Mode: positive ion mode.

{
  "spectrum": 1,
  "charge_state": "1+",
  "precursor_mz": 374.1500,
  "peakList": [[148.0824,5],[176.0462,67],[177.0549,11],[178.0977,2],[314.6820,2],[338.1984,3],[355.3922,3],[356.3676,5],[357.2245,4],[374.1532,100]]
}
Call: Ion formula probably C19H21FN3O4+. It comes off at 3.7 min.
Possible structures for C19H20FN3O4 [M+H]+ (probability): O=C1NCC(C2CCOCC2)C(=O)N1Cc1cc2ccc(F)cc2[nH]c1=O, p=11%; other, p=89%

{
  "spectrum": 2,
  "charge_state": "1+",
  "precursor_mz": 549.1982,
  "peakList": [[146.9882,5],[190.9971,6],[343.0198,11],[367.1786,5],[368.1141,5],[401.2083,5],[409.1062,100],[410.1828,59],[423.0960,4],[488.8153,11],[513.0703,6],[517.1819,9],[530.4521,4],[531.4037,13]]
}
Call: Ion formula probably C22H40NaO10P2+. Another ion of the same compound would help confirm this. It comes off at 4.2 min.

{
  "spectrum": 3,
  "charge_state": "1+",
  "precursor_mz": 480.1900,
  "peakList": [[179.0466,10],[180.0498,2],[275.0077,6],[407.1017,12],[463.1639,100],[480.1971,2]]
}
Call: Precursor loses NH3 to 463.1639. Tentative formulas, best first: C20H36NO8P2+, score 0.50. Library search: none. It comes off at 4.5 min.

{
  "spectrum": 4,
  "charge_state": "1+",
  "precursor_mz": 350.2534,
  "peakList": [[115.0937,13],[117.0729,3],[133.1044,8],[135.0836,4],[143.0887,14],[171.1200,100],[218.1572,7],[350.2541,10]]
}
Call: Tentative formulas, best first: C18H40NOS2+, score 0.20. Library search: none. It comes off at 9.5 min.

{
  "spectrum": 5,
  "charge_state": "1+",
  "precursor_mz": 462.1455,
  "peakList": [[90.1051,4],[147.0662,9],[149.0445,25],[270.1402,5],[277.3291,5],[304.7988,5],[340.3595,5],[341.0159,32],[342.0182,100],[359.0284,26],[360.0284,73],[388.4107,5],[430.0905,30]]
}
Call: By mass alone: 149.0445 C5H9O5+, 147.0662 C7H7N4+. Formula: undetermined. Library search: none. It comes off at 16.2 min.

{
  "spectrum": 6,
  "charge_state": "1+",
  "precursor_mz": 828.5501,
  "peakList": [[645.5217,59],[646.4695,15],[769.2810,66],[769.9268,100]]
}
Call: The ion is C46H80NNaO8P+. A better scan would help confirm this. Some main peaks are unassigned, so the spectrum may be mixed. It comes off at 18.1 min.

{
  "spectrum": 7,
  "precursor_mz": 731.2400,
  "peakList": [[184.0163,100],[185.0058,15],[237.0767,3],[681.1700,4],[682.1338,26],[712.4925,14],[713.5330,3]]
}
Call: Ion formula probably C36H45BrN4NaO6+. It comes off at 18.6 min.
Possible structures for C36H45BrN4O6 [M+Na]+ (probability): Jasplakinolide, CC1=CC(C)CC(C)OC(=O)CC(c2ccc(O)cc2)N=C(O)C(Cc2c(Br)[nH]c3ccccc23)N(C)C(=O)C(C)N=C(O)C(C)C1, p=46%; other, p=54%

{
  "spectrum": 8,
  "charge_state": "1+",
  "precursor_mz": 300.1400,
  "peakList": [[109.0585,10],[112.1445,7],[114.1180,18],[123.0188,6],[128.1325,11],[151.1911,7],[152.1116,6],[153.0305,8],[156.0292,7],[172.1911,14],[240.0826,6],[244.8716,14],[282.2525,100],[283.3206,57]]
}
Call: Formula: undetermined. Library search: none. It comes off at 29.4 min.

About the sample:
Acquired on: LTQ Velos ETD
Run type: pooled QC
Method: LC-MS/MS lipidomics positive mode
Dataset: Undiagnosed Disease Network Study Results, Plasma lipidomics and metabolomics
